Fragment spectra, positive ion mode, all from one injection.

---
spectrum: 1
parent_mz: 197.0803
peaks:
- [91.0407, 0.103]
- [125.0062, 0.083]
- [125.0615, 0.164]
- [140.1299, 0.115]
- [146.8979, 0.078]
- [151.0389, 1.000, "C8H7O3+ (C2H6O lost)"]
- [151.0716, 0.080]
- [152.0782, 0.075]
- [165.0489, 0.135]
- [172.9527, 0.103]
- [176.0108, 0.075]
- [178.9530, 0.075]
- [179.0706, 0.333, "C10H11O3+ (H2O lost)"]
- [197.0804, 0.747, "C10H13O4+ precursor"]
-> Ion C10H13O4+, likely [M+H]+ of C10H12O4; structure open. Likely class: Organooxygen compounds. This scan alone may not settle the call. It comes off at 119 s.
Ranked candidates for C10H12O4 [M+H]+: beta-Hydroxypropiovanillone, COc1cc(C(=O)CCO)ccc1O, p=11%; other, p=89%

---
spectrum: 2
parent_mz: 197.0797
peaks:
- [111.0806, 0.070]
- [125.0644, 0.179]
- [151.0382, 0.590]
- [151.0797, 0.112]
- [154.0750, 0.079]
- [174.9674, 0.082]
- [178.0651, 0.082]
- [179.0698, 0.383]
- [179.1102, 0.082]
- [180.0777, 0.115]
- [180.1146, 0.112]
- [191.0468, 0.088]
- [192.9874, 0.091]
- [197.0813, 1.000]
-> Ion formula C10H13O4+; adduct and structure open. This scan alone may not settle the call. It comes off at 120 s.

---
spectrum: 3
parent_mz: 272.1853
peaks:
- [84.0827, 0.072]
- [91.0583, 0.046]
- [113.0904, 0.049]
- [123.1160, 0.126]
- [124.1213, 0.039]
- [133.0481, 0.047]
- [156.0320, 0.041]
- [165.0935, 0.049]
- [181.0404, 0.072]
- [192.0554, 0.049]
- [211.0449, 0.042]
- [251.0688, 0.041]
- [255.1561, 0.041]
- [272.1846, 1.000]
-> Tentative composition C14H26NO4+. This scan alone may not settle the call. It comes off at 125 s.

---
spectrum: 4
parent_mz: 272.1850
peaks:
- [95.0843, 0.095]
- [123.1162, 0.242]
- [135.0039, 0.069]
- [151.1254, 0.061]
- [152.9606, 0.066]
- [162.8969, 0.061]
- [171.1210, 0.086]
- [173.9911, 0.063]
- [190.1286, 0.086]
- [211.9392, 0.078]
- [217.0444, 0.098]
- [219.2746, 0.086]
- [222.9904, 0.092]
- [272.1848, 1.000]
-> Tentative composition C14H26NO4+. This scan alone may not settle the call. It comes off at 127 s.

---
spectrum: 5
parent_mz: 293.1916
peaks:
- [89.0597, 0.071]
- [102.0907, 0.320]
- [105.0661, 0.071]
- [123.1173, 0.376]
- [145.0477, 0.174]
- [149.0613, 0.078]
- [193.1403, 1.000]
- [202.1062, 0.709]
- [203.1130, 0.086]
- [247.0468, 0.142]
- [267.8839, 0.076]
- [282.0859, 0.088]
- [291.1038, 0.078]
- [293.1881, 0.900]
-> Low-mass fragments fit 123.1173 C9H15+, 89.0597 C4H9O2+. It comes off at 127 s.

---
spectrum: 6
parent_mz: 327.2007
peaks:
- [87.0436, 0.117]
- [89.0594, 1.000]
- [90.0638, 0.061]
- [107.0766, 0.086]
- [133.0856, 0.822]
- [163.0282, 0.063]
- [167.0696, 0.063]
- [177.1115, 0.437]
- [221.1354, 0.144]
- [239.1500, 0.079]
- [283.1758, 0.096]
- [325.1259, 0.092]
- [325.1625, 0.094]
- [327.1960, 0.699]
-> Ranked ion formulas (unconfirmed): C14H31O8+ (52% of fragment height). Top candidate: [M+H]+ of C14H30O8. Under C14H31O8+: main product ions: 283.1758 C12H27O7+, 239.1500 C10H23O6+, 177.1115 C8H17O4+, 167.0696 C9H11O3+, 133.0856 C6H13O3+, 89.0594 C4H9O2+, 87.0436 C4H7O2+. It comes off at 128 s.

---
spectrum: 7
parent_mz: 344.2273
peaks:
- [89.0597, 0.428, "C4H9O2+ (piece *CCOCCO)"]
- [105.0335, 0.302, "C7H5O+"]
- [106.0384, 0.046]
- [133.0851, 0.219, "C6H13O3+ (piece *CCOCCOCCO)"]
- [163.0430, 0.041]
- [163.0751, 1.000, "C10H11O2+"]
- [164.0764, 0.172]
- [177.1116, 0.145, "C8H17O4+ (piece *CCOCCOCCOCCO)"]
- [185.0790, 0.055]
- [221.1412, 0.051]
- [239.1531, 0.048]
- [327.2011, 0.797, "C14H31O8+ (NH3 lost)"]
- [328.2011, 0.155]
- [344.2300, 0.086, "C14H34NO8+ precursor"]
-> [M+NH4]+ of C14H30O8, probably heptaethylene glycol, OCCOCCOCCOCCOCCOCCOCCO. It comes off at 128 s.
Ranked candidates for C14H30O8 [M+NH4]+: heptaethylene glycol, OCCOCCOCCOCCOCCOCCOCCO, p=85%; other, p=15%

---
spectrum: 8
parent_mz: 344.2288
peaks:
- [89.0567, 0.148]
- [99.0432, 0.065, "C5H7O2+"]
- [105.0334, 0.359, "C7H5O+"]
- [106.0349, 0.060]
- [122.0378, 0.056]
- [125.1019, 0.050]
- [133.0802, 0.062]
- [149.0607, 0.054]
- [153.0591, 0.039]
- [163.0750, 1.000, "C10H11O2+"]
- [164.0782, 0.095]
- [166.0722, 0.043]
- [327.2030, 0.510]
- [342.1919, 0.046]
-> [M+NH4]+ of C14H30O8; best candidate, uncertain: heptaethylene glycol, OCCOCCOCCOCCOCCOCCOCCO. This scan alone may not settle the call. It comes off at 129 s.
Ranked candidates for C14H30O8 [M+NH4]+: heptaethylene glycol, OCCOCCOCCOCCOCCOCCOCCO, p=52%; other, p=48%

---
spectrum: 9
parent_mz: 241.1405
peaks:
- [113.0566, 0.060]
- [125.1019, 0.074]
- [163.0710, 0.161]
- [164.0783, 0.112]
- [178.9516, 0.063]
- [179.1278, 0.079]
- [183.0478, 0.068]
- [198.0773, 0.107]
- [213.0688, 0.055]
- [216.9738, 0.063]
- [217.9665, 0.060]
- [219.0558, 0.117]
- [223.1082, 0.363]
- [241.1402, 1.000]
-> Tentative composition C11H22NaO4+. This scan alone may not settle the call. It comes off at 129 s.

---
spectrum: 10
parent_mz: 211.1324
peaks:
- [95.0506, 0.110]
- [99.0439, 0.177, "C5H7O2+"]
- [105.0321, 0.247]
- [106.0371, 0.098]
- [135.1074, 0.056]
- [149.0594, 1.000, "C9H9O2+ (C3H10O lost)"]
- [153.0887, 0.210]
- [169.1230, 0.247, "C10H17O2+ (C2H2O lost)"]
- [174.0893, 0.073]
- [176.1096, 0.064]
- [179.0047, 0.062]
- [192.9181, 0.069]
- [208.0773, 0.073]
- [211.1330, 0.162, "C12H19O3+ precursor"]
-> Ion C12H19O3+, likely [M+H]+ of C12H18O3; structure open. This scan alone may not settle the call. It comes off at 130 s.

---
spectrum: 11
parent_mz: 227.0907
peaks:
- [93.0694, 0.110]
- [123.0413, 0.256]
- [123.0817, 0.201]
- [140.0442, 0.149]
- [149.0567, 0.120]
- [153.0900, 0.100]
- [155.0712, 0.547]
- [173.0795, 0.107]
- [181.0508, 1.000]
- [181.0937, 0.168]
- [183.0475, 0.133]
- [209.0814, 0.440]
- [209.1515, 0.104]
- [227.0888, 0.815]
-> Losses from the precursor: C2H2O3 to 153.0900. Low-mass fragments fit 93.0694 C7H9+. It comes off at 131 s.

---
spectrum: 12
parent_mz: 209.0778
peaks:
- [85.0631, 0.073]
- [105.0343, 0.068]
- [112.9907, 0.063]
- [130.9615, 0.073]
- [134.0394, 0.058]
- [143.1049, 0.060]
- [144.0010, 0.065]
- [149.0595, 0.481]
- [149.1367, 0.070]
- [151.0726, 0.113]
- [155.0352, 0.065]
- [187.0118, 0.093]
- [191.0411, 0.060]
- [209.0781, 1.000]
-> Tentative composition C9H14NaO4+. This scan alone may not settle the call. It comes off at 133 s.

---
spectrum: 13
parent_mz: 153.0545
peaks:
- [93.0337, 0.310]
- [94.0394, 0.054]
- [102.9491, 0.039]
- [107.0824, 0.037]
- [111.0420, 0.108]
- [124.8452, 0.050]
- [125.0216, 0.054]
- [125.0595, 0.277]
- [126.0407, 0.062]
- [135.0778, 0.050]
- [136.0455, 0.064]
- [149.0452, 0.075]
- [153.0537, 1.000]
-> Ion formula C8H9O3+; adduct and structure open. This scan alone may not settle the call. It comes off at 134 s.

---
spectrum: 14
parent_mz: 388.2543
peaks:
- [89.0601, 0.305, "C4H9O2+ (piece *CCOCCO)"]
- [121.1006, 0.081, "C9H13+"]
- [123.0842, 0.092]
- [133.0852, 0.508, "C6H13O3+ (piece *CCOCCOCCO)"]
- [177.1121, 0.097, "C8H17O4+ (piece *CCOCCOCCOCCO)"]
- [178.1145, 0.128]
- [207.1391, 0.119]
- [208.1393, 0.106]
- [209.1438, 0.057]
- [221.1387, 0.127]
- [227.0990, 0.069]
- [283.1766, 0.100]
- [371.2263, 1.000, "C16H35O9+ (NH3 lost)"]
- [372.2298, 0.198]
-> [M+NH4]+ of C16H34O9, probably Octaethylene glycol, OCCOCCOCCOCCOCCOCCOCCOCCO. It comes off at 137 s.
Ranked candidates for C16H34O9 [M+NH4]+: Octaethylene glycol, OCCOCCOCCOCCOCCOCCOCCOCCO, p=83%; other, p=17%

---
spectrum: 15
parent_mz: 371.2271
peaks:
- [89.0591, 1.000, "C4H9O2+"]
- [133.0858, 0.773, "C6H13O3+"]
- [134.0897, 0.109]
- [175.0909, 0.076]
- [177.1131, 0.545]
- [220.1263, 0.072]
- [221.1414, 0.101]
- [222.1470, 0.157]
- [253.0713, 0.078]
- [301.1073, 0.070]
- [327.1995, 0.070, "C14H31O8+ (C2H4O lost)"]
- [328.9782, 0.074]
- [369.1259, 0.089]
- [371.2275, 0.928, "C16H35O9+ precursor"]
-> Tentative composition C16H35O9+. It comes off at 138 s.

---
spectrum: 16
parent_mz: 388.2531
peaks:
- [89.0597, 0.143, "C4H9O2+ (piece *CCOCCO)"]
- [133.0859, 0.390, "C6H13O3+ (piece *CCOCCOCCO)"]
- [151.0421, 0.082]
- [177.1130, 0.093]
- [179.0038, 0.069]
- [207.1359, 0.118]
- [213.1128, 0.086, "C11H17O4+"]
- [285.0651, 0.088]
- [327.2045, 0.078]
- [371.1266, 0.090]
- [371.2269, 1.000, "C16H35O9+ (NH3 lost)"]
- [372.2294, 0.162]
- [386.2341, 0.078]
- [388.2563, 0.179, "C16H38NO9+ precursor"]
-> [M+NH4]+ of C16H34O9, probably Octaethylene glycol, OCCOCCOCCOCCOCCOCCOCCOCCO. It comes off at 139 s.
Ranked candidates for C16H34O9 [M+NH4]+: Octaethylene glycol, OCCOCCOCCOCCOCCOCCOCCOCCO, p=83%; other, p=17%

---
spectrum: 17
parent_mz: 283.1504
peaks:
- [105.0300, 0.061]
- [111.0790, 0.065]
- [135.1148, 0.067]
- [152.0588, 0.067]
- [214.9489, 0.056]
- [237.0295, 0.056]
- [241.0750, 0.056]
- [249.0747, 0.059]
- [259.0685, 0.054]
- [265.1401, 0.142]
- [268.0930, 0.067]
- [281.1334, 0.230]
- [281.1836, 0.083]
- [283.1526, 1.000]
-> Losses from the precursor: H2O to 265.1401. It comes off at 139 s.

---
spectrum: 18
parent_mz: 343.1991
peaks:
- [105.0323, 0.307]
- [106.0366, 0.060]
- [123.1146, 0.087]
- [145.0519, 0.141, "C9H7NO+•"]
- [152.0449, 0.051]
- [163.0752, 1.000, "C10H11O2+"]
- [164.0750, 0.089]
- [180.0702, 0.062]
- [181.0523, 0.065]
- [202.1065, 0.246]
- [243.1458, 0.201]
- [253.0798, 0.047]
- [315.1059, 0.072]
- [343.1962, 0.293]
-> Ion C20H27N2O3+, likely [M+H]+ of C20H26N2O3; structure open. This scan alone may not settle the call. It comes off at 140 s.

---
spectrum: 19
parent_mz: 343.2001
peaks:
- [81.0700, 0.052, "C6H9+"]
- [105.0326, 0.198, "C7H5O+"]
- [123.1170, 0.091, "C9H15+"]
- [145.0518, 0.081]
- [163.0750, 1.000, "C10H11O2+"]
- [164.0797, 0.090]
- [181.0457, 0.162]
- [202.1077, 0.472]
- [228.1208, 0.092]
- [243.1421, 0.078]
- [317.1162, 0.045]
- [341.1097, 0.041]
- [341.2408, 0.046]
- [343.1997, 0.329, "C20H27N2O3+ precursor"]
-> Ion C20H27N2O3+, likely [M+H]+ of C20H26N2O3; structure open. This scan alone may not settle the call. It comes off at 142 s.

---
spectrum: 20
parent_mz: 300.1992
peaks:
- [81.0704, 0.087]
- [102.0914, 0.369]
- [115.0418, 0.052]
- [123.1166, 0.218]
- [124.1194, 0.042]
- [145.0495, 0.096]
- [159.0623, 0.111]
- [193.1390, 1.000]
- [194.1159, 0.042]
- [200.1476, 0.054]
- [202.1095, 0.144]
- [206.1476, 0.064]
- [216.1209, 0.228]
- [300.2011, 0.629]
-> Low-mass fragments fit 123.1166 C9H15+, 102.0914 C5H12NO+, 81.0704 C6H9+. It comes off at 144 s.

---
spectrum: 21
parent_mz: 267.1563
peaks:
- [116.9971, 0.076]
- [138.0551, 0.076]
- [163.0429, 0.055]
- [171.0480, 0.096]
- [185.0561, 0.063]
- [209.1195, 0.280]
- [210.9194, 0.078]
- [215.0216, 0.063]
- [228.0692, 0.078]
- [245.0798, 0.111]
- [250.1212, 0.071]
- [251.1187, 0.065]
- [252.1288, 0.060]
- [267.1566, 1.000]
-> Tentative composition C13H24NaO4+. This scan alone may not settle the call. It comes off at 145 s.

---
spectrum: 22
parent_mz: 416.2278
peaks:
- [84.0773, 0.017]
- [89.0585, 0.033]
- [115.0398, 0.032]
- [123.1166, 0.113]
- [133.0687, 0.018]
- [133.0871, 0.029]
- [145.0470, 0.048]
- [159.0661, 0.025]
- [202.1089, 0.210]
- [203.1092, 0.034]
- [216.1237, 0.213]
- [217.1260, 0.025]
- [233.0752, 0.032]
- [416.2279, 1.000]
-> Ion formula C20H34NO8+; adduct and structure open. This scan alone may not settle the call. It comes off at 145 s.

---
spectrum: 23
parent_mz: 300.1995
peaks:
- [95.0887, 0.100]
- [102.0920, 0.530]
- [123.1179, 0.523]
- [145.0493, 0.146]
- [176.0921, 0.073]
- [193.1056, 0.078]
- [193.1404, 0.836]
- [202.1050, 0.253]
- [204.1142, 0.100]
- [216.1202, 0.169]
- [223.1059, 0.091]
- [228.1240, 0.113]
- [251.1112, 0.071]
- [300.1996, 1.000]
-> Low-mass fragments fit 102.0920 C5H12NO+. It comes off at 146 s.

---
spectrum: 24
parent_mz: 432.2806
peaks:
- [89.0594, 0.562, "C4H9O2+"]
- [133.0861, 0.293, "C6H13O3+"]
- [134.0951, 0.070]
- [177.1121, 0.279, "C8H17O4+"]
- [223.1074, 0.062]
- [233.9798, 0.062]
- [239.1508, 0.063]
- [309.1994, 0.091]
- [359.0901, 0.072]
- [405.0443, 0.063]
- [415.2530, 1.000, "C18H39O10+ (NH3 lost)"]
- [416.2624, 0.370]
- [430.0767, 0.062]
- [432.2778, 0.437, "C18H42NO10+ precursor"]
-> [M+NH4]+ of C18H38O10; best candidate, uncertain: Nonaethylene glycol, OCCOCCOCCOCCOCCOCCOCCOCCOCCO. Another ion of the same compound would help confirm this. It comes off at 147 s.

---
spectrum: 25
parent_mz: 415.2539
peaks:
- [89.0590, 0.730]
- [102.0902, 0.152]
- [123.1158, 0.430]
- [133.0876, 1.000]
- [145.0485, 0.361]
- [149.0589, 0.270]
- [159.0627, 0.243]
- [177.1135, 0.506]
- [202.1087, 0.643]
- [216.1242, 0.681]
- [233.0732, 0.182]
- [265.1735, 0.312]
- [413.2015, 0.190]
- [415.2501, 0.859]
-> Low-mass fragments fit 123.1158 C9H15+, 89.0590 C4H9O2+. It comes off at 147 s.

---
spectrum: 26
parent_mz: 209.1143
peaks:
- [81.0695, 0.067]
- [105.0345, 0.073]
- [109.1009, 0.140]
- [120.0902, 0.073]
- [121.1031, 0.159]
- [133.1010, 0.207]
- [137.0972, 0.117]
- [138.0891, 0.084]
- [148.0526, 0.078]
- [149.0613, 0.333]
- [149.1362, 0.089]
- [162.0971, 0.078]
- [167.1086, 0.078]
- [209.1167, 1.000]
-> Low-mass fragments fit 109.1009 C8H13+, 81.0695 C6H9+. It comes off at 148 s.

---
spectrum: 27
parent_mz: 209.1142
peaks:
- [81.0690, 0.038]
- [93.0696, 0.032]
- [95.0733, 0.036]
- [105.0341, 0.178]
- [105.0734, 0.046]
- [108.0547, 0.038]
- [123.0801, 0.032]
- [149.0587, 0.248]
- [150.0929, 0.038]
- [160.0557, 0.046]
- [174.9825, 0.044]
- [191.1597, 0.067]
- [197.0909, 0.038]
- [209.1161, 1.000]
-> Low-mass fragments fit 108.0547 C5H6N3+, 81.0690 C6H9+. It comes off at 150 s.

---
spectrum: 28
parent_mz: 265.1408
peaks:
- [105.0335, 0.069, "C7H5O+"]
- [127.0509, 0.063]
- [145.8398, 0.080]
- [163.0667, 0.086]
- [165.0545, 0.065]
- [167.1105, 0.067]
- [195.0413, 0.063]
- [206.0623, 0.071]
- [207.1000, 0.664, "C10H16NaO3+ (C3H6O lost)"]
- [208.0562, 0.069]
- [208.1047, 0.069]
- [222.0724, 0.065]
- [232.0536, 0.067]
- [265.1400, 1.000, "C13H22NaO4+ precursor"]
-> Tentative composition C13H22NaO4+. It comes off at 150 s.

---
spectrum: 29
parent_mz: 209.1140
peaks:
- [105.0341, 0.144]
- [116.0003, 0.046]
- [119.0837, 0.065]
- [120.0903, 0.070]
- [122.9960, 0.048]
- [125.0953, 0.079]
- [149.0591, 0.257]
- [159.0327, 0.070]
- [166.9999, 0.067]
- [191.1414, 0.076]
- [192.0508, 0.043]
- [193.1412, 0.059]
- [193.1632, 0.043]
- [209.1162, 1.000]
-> No annotation. It comes off at 151 s.

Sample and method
Source: Homo sapiens
MS platform: maXis
Study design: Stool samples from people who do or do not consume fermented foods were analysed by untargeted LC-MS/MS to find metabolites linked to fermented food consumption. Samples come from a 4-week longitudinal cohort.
Material: feces
Study: Danone fermentation study
Keywords: fecal, fermentation, fermented foods
MassIVE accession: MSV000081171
